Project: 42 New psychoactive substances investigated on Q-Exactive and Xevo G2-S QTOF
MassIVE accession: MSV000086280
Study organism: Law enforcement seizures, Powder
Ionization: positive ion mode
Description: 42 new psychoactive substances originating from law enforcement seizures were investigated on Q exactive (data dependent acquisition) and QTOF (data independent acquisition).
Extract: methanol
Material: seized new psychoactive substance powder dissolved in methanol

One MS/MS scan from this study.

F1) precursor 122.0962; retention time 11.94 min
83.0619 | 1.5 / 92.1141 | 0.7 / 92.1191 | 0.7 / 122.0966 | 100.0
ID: Ion formula probably C8H12N+.
